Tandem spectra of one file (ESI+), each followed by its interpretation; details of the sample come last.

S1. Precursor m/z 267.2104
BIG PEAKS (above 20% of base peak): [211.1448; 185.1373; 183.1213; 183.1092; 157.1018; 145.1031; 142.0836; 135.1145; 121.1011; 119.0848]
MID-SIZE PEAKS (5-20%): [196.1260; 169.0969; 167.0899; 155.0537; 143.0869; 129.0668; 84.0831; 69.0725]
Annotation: Small ions: 157.1018 C12H13+, 121.1011 C9H13+. It comes off at 2.5 min.

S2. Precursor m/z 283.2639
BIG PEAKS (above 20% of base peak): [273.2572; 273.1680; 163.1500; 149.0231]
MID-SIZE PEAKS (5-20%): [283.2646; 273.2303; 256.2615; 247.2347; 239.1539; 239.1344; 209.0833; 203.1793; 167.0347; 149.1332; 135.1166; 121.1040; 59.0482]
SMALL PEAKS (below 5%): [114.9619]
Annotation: Best ion formula, uncertain: C18H35O2+. A better scan would help confirm this. Much of the strong signal is not assigned to this ion. It comes off at 3.1 min.

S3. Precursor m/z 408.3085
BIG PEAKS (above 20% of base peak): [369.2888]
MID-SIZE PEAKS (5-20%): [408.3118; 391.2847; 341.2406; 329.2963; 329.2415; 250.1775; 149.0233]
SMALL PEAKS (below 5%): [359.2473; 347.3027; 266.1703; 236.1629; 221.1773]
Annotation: Ion formula C24H42NO4+; adduct and structure open. A better scan would help confirm this. Confidence 0.93. It comes off at 3.2 min.

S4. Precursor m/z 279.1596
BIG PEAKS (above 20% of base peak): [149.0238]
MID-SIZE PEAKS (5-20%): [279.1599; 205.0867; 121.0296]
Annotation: Peaks explained: 205.0867 C12H13O3+, 149.0238 C8H5O3+, 121.0296 C7H5O2+. Tentatively Dibutyl phthalate, CCCCOC(=O)c1ccccc1C(=O)OCCCC or a related isomer (C16H22O4, [M+H]+). Confidence 0.52. It comes off at 3.1 min.
Structure candidates for C16H22O4 [M+H]+, most likely first: Dibutyl phthalate, CCCCOC(=O)c1ccccc1C(=O)OCCCC (36%) | Octyl hydrogen phthalate, CCCCCCCCOC(=O)c1ccccc1C(=O)O (7%) | Diisobutyl phthalate, CC(C)COC(=O)c1ccccc1C(=O)OCC(C)C (6%) | Butyl isobutyl phthalate, CCCCOC(=O)c1ccccc1C(=O)OCC(C)C (6%) | other (45%)

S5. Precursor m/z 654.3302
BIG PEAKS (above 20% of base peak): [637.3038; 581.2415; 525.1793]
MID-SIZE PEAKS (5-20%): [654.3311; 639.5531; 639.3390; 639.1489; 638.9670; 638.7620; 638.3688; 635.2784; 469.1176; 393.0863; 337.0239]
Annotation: Mass differences fit NH3 to 637.3038. Tentatively CC(C)(C)c1ccc(OP2(=O)OCC3(CO2)COP(=O)(Oc2ccc(C(C)(C)C)cc2C(C)(C)C)OC3)c(C(C)(C)C)c1 (C33H50O8P2, [M+NH4]+). Confidence 0.62. It comes off at 2.6 min.
Structure candidates for C33H50O8P2 [M+NH4]+, most likely first: CC(C)(C)c1ccc(OP2(=O)OCC3(CO2)COP(=O)(Oc2ccc(C(C)(C)C)cc2C(C)(C)C)OC3)c(C(C)(C)C)c1 (62%) | other (38%)

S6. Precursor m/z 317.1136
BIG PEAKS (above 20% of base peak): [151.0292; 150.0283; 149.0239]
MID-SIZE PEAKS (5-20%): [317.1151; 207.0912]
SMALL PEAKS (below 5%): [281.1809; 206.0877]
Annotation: Likely Dibutyl phthalate, CCCCOC(=O)c1ccccc1C(=O)OCCCC or a close isomer (C16H22O4, [M+K]+). Class: Benzene and substituted derivatives. Confidence 0.85. It comes off at 2.5 min.
Structure candidates for C16H22O4 [M+K]+, most likely first: Dibutyl phthalate, CCCCOC(=O)c1ccccc1C(=O)OCCCC (43%) | other (57%)

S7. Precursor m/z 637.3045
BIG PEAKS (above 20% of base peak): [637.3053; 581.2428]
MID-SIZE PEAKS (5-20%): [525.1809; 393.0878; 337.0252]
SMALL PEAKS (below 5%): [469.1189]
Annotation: Mass differences fit C4H8 to 581.2428. Best ion formula, uncertain: C33H51O8P2+. This ion alone may not settle the call. Confidence 0.75. It comes off at 2.7 min.

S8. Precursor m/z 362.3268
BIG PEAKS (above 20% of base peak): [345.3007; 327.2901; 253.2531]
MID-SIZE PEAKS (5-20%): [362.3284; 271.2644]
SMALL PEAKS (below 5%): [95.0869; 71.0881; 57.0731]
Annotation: Mass differences fit NH3 to 345.3007, H2O + NH3 to 327.2901. Probably MG 17:0, C20H40O4, as [M+NH4]+. Confidence 0.83. It comes off at 3.1 min.

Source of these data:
Sample origin: Mus musculus
Time: 1 year old
Sex: male
Method: QTOF positive mode
Material: retinal tissue
Dataset: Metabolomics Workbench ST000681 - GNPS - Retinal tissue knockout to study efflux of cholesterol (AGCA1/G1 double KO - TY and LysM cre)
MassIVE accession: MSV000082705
